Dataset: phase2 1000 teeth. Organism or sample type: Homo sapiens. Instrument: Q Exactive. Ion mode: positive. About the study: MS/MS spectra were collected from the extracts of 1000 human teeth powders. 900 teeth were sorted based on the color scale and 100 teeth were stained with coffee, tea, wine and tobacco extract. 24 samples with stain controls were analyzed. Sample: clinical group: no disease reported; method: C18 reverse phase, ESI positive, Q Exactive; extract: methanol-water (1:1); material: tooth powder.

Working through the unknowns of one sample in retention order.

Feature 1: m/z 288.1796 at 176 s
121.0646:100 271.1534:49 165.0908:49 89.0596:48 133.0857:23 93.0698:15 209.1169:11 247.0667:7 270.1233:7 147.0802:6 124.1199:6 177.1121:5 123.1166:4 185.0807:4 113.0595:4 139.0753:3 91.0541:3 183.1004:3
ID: [M+NH4]+ of C14H22O5, probably 2-[2-[2-(2-phenoxyethoxy)ethoxy]ethoxy]ethanol, OCCOCCOCCOCCOc1ccccc1. Confidence 0.74.
Peaks: 89.0596 = C4H9O2+; 93.0698 = C7H9+; 121.0646 = C8H9O+; 123.1166 = C9H15+; 133.0857 = C6H13O3+; 147.0802 = C10H11O+; 177.1121 = C8H17O4+; 185.0807 = C9H13O4+; 209.1169 = C12H17O3+ (loss of C2H9NO2); 271.1534 = C14H23O5+ (loss of NH3)
Chance of each structure for C14H22O5 [M+NH4]+: 2-[2-[2-(2-phenoxyethoxy)ethoxy]ethoxy]ethanol, OCCOCCOCCOCCOc1ccccc1, p=0.74; not listed, p=0.26

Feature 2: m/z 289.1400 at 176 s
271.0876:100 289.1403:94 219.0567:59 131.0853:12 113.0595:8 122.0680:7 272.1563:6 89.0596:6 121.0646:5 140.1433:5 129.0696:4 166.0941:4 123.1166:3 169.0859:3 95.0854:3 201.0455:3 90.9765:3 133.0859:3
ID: Ion formula probably C15H22NaO4+. This ion alone may not settle the call. Much of the strong signal is not assigned to this ion.

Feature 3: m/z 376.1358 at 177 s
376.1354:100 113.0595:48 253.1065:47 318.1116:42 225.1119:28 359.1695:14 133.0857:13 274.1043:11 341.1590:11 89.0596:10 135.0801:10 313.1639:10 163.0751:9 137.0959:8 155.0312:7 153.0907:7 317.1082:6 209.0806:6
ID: Likely formula C17H23NO7 ([M+Na]+, ion C17H23NNaO7+). This ion alone may not settle the call. Confidence 0.76.
Peaks: 89.0596 = C4H9O2+; 113.0595 = C6H9O2+; 133.0857 = C6H13O3+; 135.0801 = C9H11O+; 137.0959 = C9H13O+; 153.0907 = C9H13O2+; 155.0312 = C5H8NaO4+; 163.0751 = C10H11O2+; 209.0806 = C11H13O4+; 225.1119 = C12H17O4+; 253.1065 = C13H17O5+; 274.1043 = C13H17NNaO4+; 376.1354 = precursor

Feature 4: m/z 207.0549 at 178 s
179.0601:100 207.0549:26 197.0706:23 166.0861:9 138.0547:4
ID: [M+H-H2O]+ of C13H8N2O2, probably phenazine-1-carboxylic acid, O=C(O)c1cccc2nc3ccccc3nc12. Confidence 0.87.
Peaks: 179.0601 = C12H7N2+ (loss of CO); 207.0549 = precursor
Chance of each structure for C13H8N2O2 [M+H-H2O]+: phenazine-1-carboxylic acid, O=C(O)c1cccc2nc3ccccc3nc12, p=0.87; not listed, p=0.13

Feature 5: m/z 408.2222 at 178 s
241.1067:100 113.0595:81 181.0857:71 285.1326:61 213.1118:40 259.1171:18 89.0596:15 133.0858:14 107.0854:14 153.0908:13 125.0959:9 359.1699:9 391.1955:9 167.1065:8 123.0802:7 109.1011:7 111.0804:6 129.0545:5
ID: Ion formula probably C18H34NO9+. This spectrum alone may not be enough to confirm it. Confidence 0.54.
Peaks: 89.0596 = C4H9O2+; 107.0854 = C8H11+; 109.1011 = C8H13+; 111.0804 = C7H11O+; 113.0595 = C6H9O2+; 123.0802 = C8H11O+; 125.0959 = C8H13O+; 129.0545 = C6H9O3+; 133.0858 = C6H13O3+; 153.0908 = C9H13O2+; 167.1065 = C10H15O2+; 181.0857 = C10H13O3+; 213.1118 = C11H17O4+; 259.1171 = C12H19O6+; 359.1699 = C17H27O8+ (loss of CH7NO); 391.1955 = C18H31O9+ (loss of NH3)

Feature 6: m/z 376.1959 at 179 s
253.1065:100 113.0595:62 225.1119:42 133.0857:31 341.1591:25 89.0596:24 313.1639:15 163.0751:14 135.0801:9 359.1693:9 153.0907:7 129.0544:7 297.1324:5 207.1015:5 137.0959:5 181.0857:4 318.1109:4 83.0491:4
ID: Likely formula C17H26O8 ([M+NH4]+, ion C17H30NO8+). Confidence 0.94.
Peaks: 89.0596 = C4H9O2+; 113.0595 = C6H9O2+; 129.0544 = C6H9O3+; 133.0857 = C6H13O3+; 135.0801 = C9H11O+; 137.0959 = C9H13O+; 153.0907 = C9H13O2+; 163.0751 = C10H11O2+; 225.1119 = C12H17O4+; 297.1324 = C15H21O6+ (loss of C2H9NO2); 313.1639 = C16H25O6+ (loss of CH5NO2); 341.1591 = C17H25O7+ (loss of H2O + NH3); 359.1693 = C17H27O8+ (loss of NH3)

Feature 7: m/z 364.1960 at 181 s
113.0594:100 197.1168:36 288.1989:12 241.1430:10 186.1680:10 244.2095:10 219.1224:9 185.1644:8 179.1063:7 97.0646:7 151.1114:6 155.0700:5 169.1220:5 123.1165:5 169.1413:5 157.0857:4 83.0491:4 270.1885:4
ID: Likely formula C16H26O8 ([M+NH4]+, ion C16H30NO8+). Confidence 0.78.
Peaks: 97.0646 = C6H9O+; 113.0594 = C6H9O2+; 123.1165 = C9H15+; 151.1114 = C10H15O+; 155.0700 = C8H11O3+; 169.1220 = C10H17O2+; 179.1063 = C11H15O2+; 197.1168 = C11H17O3+; 219.1224 = C10H19O5+; 241.1430 = C13H21O4+

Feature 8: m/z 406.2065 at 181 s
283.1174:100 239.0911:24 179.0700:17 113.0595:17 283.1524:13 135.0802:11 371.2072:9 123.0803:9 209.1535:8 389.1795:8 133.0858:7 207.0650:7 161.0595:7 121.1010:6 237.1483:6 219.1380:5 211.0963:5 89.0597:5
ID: Ion formula probably C18H32NO9+. This spectrum alone may not be enough to confirm it. Much of the strong signal is not assigned to this ion.

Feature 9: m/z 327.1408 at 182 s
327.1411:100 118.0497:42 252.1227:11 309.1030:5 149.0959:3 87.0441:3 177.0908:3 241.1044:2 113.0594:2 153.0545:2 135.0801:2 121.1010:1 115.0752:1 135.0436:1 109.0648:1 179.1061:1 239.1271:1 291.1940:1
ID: Ion formula probably C14H24NaO7+. This ion alone may not settle the call.

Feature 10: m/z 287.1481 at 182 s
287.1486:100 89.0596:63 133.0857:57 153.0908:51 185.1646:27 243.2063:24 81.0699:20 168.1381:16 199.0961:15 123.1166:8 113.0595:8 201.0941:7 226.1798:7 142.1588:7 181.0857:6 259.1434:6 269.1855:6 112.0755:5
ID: Ion formula probably C14H23O6+. Confidence 0.60.
Peaks: 81.0699 = C6H9+; 89.0596 = C4H9O2+; 113.0595 = C6H9O2+; 123.1166 = C9H15+; 133.0857 = C6H13O3+; 153.0908 = C9H13O2+; 181.0857 = C10H13O3+; 199.0961 = C10H15O4+ (loss of C4H8O2); 287.1486 = precursor

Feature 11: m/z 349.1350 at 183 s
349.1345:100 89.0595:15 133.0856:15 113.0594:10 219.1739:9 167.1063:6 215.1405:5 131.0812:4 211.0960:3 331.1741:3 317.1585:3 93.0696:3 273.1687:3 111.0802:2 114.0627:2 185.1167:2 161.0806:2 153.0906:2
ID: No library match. Formula: undetermined. Low-mass fragments fit 133.0856 C6H13O3+, 131.0812 C5H11N2O2+, 113.0594 C6H9O2+, 111.0802 C7H11O+, 93.0696 C7H9+, 89.0595 C4H9O2+. Possible markers: 133.0856 (polyethylene glycol unit), 89.0595 (polyethylene glycol unit).

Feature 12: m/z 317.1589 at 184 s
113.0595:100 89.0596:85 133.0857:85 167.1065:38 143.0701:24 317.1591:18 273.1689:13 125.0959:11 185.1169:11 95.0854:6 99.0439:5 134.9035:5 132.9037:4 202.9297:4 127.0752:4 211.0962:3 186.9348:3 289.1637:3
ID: Ion formula probably C15H25O7+. Confidence 0.79.
Peaks: 89.0596 = C4H9O2+; 95.0854 = C7H11+; 99.0439 = C5H7O2+; 113.0595 = C6H9O2+; 125.0959 = C8H13O+; 127.0752 = C7H11O2+; 133.0857 = C6H13O3+; 143.0701 = C7H11O3+; 167.1065 = C10H15O2+; 185.1169 = C10H17O3+; 273.1689 = C14H25O5+ (loss of CO2); 317.1591 = precursor

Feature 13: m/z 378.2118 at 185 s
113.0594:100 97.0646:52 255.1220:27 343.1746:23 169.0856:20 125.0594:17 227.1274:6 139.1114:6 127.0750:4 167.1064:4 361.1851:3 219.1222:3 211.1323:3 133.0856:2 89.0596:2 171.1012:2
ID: Likely formula C17H28O8 ([M+NH4]+, ion C17H32NO8+). This scan alone may not settle the call. Confidence 0.82.
Peaks: 97.0646 = C6H9O+; 113.0594 = C6H9O2+; 125.0594 = C7H9O2+; 127.0750 = C7H11O2+; 139.1114 = C9H15O+; 169.0856 = C9H13O3+; 227.1274 = C12H19O4+; 343.1746 = C17H27O7+ (loss of H2O + NH3)

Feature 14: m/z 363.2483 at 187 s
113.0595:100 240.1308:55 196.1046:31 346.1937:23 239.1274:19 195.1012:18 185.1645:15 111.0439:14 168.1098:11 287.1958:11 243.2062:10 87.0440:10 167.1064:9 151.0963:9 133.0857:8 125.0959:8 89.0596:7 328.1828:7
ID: Likely formula C17H34N2O6 ([M+H]+, ion C17H35N2O6+). This scan alone may not settle the call. Confidence 0.89.
Peaks: 87.0440 = C4H7O2+; 89.0596 = C4H9O2+; 111.0439 = C6H7O2+; 113.0595 = C6H9O2+; 125.0959 = C8H13O+; 133.0857 = C6H13O3+; 151.0963 = C6H15O4+; 167.1064 = C10H15O2+; 185.1645 = C10H21N2O+; 195.1012 = C11H15O3+; 243.2062 = C13H27N2O2+; 287.1958 = C14H27N2O4+ (loss of C3H8O2)
Chance of each structure for C17H34N2O6 [M+H]+: O=C(NCCCCCCCCCNC(=O)OCCCO)OCCCO (in silico), p=0.12; not listed, p=0.88

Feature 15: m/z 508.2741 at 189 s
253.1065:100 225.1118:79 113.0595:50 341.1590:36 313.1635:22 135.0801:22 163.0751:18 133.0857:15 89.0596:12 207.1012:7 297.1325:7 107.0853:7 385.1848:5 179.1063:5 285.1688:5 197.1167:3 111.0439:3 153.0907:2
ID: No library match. Formula: undetermined. Low-mass fragments fit 135.0801 C9H11O+, 133.0857 C6H13O3+, 113.0595 C6H9O2+, 107.0853 C8H11+, 89.0596 C4H9O2+.
